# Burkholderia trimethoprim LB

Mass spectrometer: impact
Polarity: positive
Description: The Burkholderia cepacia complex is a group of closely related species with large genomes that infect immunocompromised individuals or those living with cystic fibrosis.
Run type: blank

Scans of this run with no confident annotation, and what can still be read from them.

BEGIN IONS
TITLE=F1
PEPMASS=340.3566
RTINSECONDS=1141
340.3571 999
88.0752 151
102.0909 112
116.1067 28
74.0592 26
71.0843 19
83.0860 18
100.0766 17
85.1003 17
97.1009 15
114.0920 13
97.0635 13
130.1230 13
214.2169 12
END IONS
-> Tentatively Docosanamide, CCCCCCCCCCCCCCCCCCCCCC(N)=O or a related isomer (C22H45NO, [M+H]+). Class: Fatty Acyls.
Peak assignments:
340.3571 = C22H46NO+ (precursor)
214.2169 = C13H28NO+
130.1230 = C7H16NO+
116.1067 = C6H14NO+
114.0920 = C6H12NO+
102.0909 = C5H12NO+
100.0766 = C5H10NO+
97.1009 = C7H13+
97.0635 = C6H9O+
88.0752 = C4H10NO+
85.1003 = C6H13+
83.0860 = C6H11+
74.0592 = C3H8NO+
71.0843 = C5H11+
Ranked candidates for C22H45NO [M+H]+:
Docosanamide, CCCCCCCCCCCCCCCCCCCCCC(N)=O, p=67%
something else, p=33%

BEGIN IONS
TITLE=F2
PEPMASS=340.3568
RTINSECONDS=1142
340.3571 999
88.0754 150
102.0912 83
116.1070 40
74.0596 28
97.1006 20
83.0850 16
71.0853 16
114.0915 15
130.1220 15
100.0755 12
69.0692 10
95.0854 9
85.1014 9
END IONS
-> Tentatively Docosanamide, CCCCCCCCCCCCCCCCCCCCCC(N)=O or a related isomer (C22H45NO, [M+H]+). Class: Fatty Acyls.
Peak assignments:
340.3571 = C22H46NO+ (precursor)
130.1220 = C7H16NO+
116.1070 = C6H14NO+
114.0915 = C6H12NO+
102.0912 = C5H12NO+
100.0755 = C5H10NO+
97.1006 = C7H13+
95.0854 = C7H11+
88.0754 = C4H10NO+
85.1014 = C6H13+
83.0850 = C6H11+
74.0596 = C3H8NO+
71.0853 = C5H11+
69.0692 = C5H9+
Ranked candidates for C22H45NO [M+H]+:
Docosanamide, CCCCCCCCCCCCCCCCCCCCCC(N)=O, p=68%
something else, p=32%

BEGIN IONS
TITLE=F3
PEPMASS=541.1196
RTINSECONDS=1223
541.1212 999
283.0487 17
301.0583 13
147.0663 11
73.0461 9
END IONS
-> Reads as siloxane background ion.

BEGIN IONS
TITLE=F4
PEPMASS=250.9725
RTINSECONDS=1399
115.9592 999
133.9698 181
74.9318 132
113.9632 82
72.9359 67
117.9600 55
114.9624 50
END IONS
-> Reads as inorganic or metal-containing ion.

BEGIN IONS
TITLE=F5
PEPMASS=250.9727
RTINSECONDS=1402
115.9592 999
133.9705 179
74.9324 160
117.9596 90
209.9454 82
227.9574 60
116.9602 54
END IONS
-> Reads as inorganic or metal-containing ion. This scan alone may not settle the call.
